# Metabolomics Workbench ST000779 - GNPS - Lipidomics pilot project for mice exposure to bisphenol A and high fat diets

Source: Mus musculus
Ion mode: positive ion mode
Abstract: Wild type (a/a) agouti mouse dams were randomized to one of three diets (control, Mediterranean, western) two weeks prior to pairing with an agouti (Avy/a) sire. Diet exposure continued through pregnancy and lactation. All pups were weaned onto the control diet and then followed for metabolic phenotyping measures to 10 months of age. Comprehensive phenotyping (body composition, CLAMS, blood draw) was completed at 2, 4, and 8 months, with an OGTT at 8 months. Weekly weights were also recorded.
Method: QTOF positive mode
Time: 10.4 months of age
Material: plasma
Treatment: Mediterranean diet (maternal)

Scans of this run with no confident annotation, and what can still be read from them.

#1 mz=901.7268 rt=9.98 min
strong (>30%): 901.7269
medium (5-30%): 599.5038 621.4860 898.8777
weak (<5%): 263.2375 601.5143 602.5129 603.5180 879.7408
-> Best ion formula, uncertain: C57H98NaO6+.
Peaks:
- 263.2375: C18H31O+
- 603.5180: C42H67O2+
- 901.7269: C57H98NaO6+ (precursor)

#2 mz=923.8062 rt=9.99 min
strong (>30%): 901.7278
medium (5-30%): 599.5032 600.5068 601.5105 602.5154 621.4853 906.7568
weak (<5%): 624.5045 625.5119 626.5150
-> Best ion formula, uncertain: C60H107O6+. Some main peaks are unassigned, so the spectrum may be mixed.

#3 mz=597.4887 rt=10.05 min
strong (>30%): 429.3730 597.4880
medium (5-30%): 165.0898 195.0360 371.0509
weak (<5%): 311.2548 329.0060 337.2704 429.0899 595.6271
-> Best ion formula, uncertain: C39H65O4+. Estimated probability 0.53.
Peaks:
- 429.3730: C29H49O2+
- 597.4880: C39H65O4+ (precursor)

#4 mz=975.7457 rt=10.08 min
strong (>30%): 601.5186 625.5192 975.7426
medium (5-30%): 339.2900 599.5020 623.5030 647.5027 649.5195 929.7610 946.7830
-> Best ion formula, uncertain: C63H100NaO6+. Estimated probability 0.53.
Peaks:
- 339.2900: C21H39O3+
- 975.7426: C63H100NaO6+ (precursor)

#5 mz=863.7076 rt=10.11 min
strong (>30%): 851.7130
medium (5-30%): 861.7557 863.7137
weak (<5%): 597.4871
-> Best ion formula, uncertain: C54H96NaO6+.

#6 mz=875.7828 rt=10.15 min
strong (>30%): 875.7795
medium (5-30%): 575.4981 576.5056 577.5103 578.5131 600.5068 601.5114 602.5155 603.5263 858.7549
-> Best ion formula, uncertain: C54H103N2O6+. Another ion of the same compound would help confirm this. Estimated probability 0.82.
Peaks:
- 575.4981: C32H67N2O6+
- 577.5103: C36H67NO4+•
- 578.5131: C36H68NO4+
- 602.5155: C38H68NO4+
- 603.5263: C38H69NO4+•
- 858.7549: C54H100NO6+ loss of NH3
- 875.7795: C54H103N2O6+ (precursor)

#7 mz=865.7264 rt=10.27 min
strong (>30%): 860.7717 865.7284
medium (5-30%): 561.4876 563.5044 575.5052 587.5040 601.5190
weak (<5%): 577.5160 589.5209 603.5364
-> The ion is C54H98NaO6+. Likely class: Glycerolipids. Another ion of the same compound would help confirm this. Estimated probability 0.94.
Peaks:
- 577.5160: C35H70NaO4+
- 865.7284: C54H98NaO6+ (precursor)

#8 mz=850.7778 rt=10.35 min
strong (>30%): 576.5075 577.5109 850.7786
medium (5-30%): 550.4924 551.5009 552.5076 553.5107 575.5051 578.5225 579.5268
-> The ion is C53H102NO6+. The selected precursor is its M+2 isotope peak.

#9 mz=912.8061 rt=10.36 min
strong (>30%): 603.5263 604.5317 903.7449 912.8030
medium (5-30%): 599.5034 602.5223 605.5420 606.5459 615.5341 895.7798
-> The ion is C58H106NO6+.

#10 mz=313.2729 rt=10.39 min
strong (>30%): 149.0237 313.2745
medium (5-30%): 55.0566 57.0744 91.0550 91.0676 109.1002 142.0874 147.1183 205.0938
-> Small ions: 91.0550 C7H7+. Possible markers: 91.0550 (benzyl or tropylium).

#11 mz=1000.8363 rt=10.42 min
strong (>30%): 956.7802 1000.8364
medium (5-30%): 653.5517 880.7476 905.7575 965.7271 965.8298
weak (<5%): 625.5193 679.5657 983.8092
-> C65H110NO6+; most likely C65H106O6 as [M+NH4]+. No structure assigned. Likely class: Glycerolipids. Estimated probability 0.79.
Peaks:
- 625.5193: C41H69O4+
- 653.5517: C43H73O4+
- 679.5657: C45H75O4+
- 880.7476: C64H96O+•
- 905.7575: C59H101O6+ loss of C6H9N
- 956.7802: C63H104O6+•
- 983.8092: C65H107O6+ loss of NH3
- 1000.8364: C65H110NO6+ (precursor)

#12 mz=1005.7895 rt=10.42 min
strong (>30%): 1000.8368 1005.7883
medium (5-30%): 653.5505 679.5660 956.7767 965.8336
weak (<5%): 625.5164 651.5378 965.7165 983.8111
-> Best ion formula, uncertain: C65H106NaO6+. Another ion of the same compound would help confirm this.

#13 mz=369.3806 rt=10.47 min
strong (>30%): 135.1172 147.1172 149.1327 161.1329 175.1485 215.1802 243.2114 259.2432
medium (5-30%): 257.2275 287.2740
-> Small ions: 161.1329 C12H17+, 149.1327 C11H17+, 147.1172 C11H15+, 135.1172 C10H15+.

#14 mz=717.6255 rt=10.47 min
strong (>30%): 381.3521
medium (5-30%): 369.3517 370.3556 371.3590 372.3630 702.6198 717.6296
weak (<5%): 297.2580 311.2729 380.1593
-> Tentative formulas, best first: C43H81N4O4+ (score 0.16, explains 86%).

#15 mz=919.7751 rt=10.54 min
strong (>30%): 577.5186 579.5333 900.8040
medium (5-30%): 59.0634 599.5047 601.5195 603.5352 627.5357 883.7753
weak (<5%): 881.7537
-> The ion is C58H104NaO6+. Another ion of the same compound would help confirm this. Estimated probability 0.94.

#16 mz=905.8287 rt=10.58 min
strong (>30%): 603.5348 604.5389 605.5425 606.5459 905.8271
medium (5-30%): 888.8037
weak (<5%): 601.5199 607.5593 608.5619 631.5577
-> Best ion formula, uncertain: C56H109N2O6+. Another ion of the same compound would help confirm this. Estimated probability 0.77.
Peaks:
- 605.5425: C38H71NO4+•
- 606.5459: C38H72NO4+
- 608.5619: C38H74NO4+
- 888.8037: C56H106NO6+ loss of NH3
- 905.8271: C56H109N2O6+ (precursor)

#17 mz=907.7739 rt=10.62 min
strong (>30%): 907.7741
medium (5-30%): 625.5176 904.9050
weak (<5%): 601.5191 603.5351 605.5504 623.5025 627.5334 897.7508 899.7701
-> C57H104NaO6+; most likely C57H104O6 as [M+Na]+. No structure assigned. Estimated probability 0.94.
Peaks:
- 623.5025: C39H68NaO4+
- 907.7741: C57H104NaO6+ (precursor)

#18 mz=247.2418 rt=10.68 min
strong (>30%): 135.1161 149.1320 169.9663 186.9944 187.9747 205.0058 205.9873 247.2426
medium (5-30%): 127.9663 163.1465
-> Small ions: 149.1320 C11H17+.

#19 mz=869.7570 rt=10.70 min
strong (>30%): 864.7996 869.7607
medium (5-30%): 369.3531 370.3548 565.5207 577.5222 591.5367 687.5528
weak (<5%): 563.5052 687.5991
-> The ion is C54H102NaO6+. Another ion of the same compound would help confirm this.

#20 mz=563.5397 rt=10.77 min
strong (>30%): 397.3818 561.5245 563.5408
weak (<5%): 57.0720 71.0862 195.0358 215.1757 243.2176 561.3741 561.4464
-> Tentative formulas, best first: C37H71O3+ (score 0.22, explains 31%).

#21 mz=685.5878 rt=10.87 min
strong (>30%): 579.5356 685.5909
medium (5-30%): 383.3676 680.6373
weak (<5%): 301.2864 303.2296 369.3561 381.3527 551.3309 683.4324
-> Tentative formulas, best first: C43H77N2O4+ (score 0.38, explains 70%).

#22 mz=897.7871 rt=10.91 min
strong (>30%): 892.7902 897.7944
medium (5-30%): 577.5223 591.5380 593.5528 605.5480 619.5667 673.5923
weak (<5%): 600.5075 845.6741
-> The ion is C56H106NaO6+. Another ion of the same compound would help confirm this.

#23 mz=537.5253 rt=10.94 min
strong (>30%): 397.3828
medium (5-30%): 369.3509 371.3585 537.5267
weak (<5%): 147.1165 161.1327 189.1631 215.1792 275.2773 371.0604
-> Tentative formulas, best first: C35H69O3+ (score 0.11, explains 26%).

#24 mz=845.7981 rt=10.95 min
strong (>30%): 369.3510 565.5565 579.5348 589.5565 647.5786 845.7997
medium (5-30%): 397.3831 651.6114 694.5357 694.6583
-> Best ion formula, uncertain: C55H105O5+.
Peaks:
- 369.3510: C27H45+
- 397.3831: C29H49+
- 565.5565: C37H73O3+
- 579.5348: C37H71O4+
- 589.5565: C39H73O3+
- 845.7997: C55H105O5+ (precursor)

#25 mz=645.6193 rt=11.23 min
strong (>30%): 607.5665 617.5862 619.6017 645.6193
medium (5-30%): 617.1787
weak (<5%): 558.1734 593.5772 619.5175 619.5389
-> Likely inorganic or metal-containing ion. Estimated probability 0.65.

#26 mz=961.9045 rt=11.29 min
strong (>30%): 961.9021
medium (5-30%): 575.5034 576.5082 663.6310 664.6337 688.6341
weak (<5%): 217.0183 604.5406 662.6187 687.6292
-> Best ion formula, uncertain: C61H118NO6+. The selected precursor is its M+1 isotope peak. Estimated probability 0.88.

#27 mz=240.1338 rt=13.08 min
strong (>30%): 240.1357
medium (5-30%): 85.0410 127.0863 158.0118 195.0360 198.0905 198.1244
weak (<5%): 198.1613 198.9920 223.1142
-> Losses from the precursor: C2H2O to 198.1244.

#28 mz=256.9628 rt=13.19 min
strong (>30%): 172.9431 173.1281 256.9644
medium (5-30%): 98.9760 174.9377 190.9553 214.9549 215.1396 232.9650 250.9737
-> Likely inorganic or metal-containing ion. Estimated probability 0.80.

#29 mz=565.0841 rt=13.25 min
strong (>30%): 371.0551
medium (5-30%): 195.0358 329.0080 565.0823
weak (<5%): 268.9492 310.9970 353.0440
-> Tentative formulas, best first: C16H27N2O16P2+ (score 0.32, explains 100%).

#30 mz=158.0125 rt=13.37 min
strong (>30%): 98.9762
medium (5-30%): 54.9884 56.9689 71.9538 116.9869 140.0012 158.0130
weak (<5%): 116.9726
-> Likely inorganic or metal-containing ion. Estimated probability 0.80.

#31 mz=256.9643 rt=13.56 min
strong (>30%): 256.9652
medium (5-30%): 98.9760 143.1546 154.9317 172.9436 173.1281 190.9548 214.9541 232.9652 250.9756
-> Likely inorganic or metal-containing ion. Estimated probability 0.80.

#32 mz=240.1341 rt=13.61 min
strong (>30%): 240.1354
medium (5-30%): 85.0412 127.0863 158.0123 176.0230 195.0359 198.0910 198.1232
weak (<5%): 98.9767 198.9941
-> Losses from the precursor: C2H2O to 198.1232.

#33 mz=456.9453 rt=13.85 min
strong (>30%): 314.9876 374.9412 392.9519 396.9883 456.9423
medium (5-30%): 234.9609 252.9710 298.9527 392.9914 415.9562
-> Likely inorganic or metal-containing ion. Estimated probability 0.65.

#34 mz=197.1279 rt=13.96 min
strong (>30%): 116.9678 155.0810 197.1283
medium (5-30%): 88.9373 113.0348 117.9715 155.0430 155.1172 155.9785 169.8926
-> C10H17N2O2+; most likely C10H16N2O2 as [M+H]+. No structure assigned.
